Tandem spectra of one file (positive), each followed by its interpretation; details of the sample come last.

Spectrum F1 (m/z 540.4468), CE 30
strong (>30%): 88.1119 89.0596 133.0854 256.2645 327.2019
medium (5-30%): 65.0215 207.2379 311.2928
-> Low-mass fragments fit 133.0854 C6H13O3+, 89.0596 C4H9O2+, 88.1119 C5H14N+. The spectrum may be mixed. RT = 1094 s

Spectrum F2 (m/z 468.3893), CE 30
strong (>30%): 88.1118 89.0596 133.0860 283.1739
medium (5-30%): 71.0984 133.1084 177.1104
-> Tentative composition C24H54NO7+. Class: Organooxygen compounds. The spectrum may be mixed. RT = 1094 s.
Peaks: 283.1739 = C12H27O7+

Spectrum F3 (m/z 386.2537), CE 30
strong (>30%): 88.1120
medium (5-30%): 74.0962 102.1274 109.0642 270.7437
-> Tentative composition C20H36NO6+. The spectrum may be mixed. RT = 1094 s.
Peaks: 109.0642 = C7H9O+ | 102.1274 = C6H16N+ | 88.1120 = C5H14N+ | 74.0962 = C4H12N+

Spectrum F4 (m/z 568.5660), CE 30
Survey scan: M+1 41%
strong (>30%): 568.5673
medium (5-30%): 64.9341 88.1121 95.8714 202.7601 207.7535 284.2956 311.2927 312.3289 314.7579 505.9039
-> Tentative composition C36H74NO3+. RT = 1094 s

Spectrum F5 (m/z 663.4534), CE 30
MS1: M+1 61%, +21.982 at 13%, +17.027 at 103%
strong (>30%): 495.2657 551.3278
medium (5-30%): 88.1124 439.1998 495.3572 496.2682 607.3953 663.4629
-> Likely Tris(2,4-di-tert-butylphenyl)phosphate, CC(C)(C)c1ccc(OP(=O)(Oc2ccc(C(C)(C)C)cc2C(C)(C)C)Oc2ccc(C(C)(C)C)cc2C(C)(C)C)c(C(C)(C)C)c1 (C42H63O4P, [M+H]+). RT = 1094 s.
Ranked candidates for C42H63O4P [M+H]+: 0.80 Tris(2,4-di-tert-butylphenyl)phosphate, CC(C)(C)c1ccc(OP(=O)(Oc2ccc(C(C)(C)C)cc2C(C)(C)C)Oc2ccc(C(C)(C)C)cc2C(C)(C)C)c(C(C)(C)C)c1 | 0.04 tris(3,5-ditert-butylphenyl) phosphate, CC(C)(C)c1cc(OP(=O)(Oc2cc(C(C)(C)C)cc(C(C)(C)C)c2)Oc2cc(C(C)(C)C)cc(C(C)(C)C)c2)cc(C(C)(C)C)c1 | 0.16 none of these
Peaks: 551.3278 = C34H48O4P+ | 495.2657 = C30H40O4P+

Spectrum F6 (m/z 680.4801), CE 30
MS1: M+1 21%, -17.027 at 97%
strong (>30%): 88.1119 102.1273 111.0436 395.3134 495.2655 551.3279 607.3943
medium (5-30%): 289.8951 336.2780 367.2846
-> The ion is C42H67NO4P+. This ion alone may not settle the call. RT = 1094 s

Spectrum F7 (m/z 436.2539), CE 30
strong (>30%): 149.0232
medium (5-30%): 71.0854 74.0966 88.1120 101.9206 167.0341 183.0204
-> Low-mass fragments fit 88.1120 C5H14N+, 74.0966 C4H12N+, 71.0854 C5H11+. The spectrum may be mixed. RT = 1094 s

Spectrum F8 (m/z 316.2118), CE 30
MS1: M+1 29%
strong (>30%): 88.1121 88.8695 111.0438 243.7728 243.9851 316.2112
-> Tentative composition C16H30NO5+. This scan alone may not settle the call. RT = 1094 s.
Peaks: 316.2112 = C16H30NO5+ precursor | 111.0438 = C6H7O2+ | 88.1121 = C5H14N+

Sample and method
Organism or sample type: Caenorhabditis elegans
Mass spectrometer: Thermo Orbitrap ID-X Tribrid
Sample: material: whole worms (day 1 adults); genotype: osm-8(dr170) mutant; method: positive mode lipidomics, C18; medium: NGM plates with OP50, 51 mM NaCl; time: day 1 adult; chromatography: Reversed phase; Thermo Accucore Vanquish C18+ UHPLC (100 x 2.1mm, 1.5um)
Project: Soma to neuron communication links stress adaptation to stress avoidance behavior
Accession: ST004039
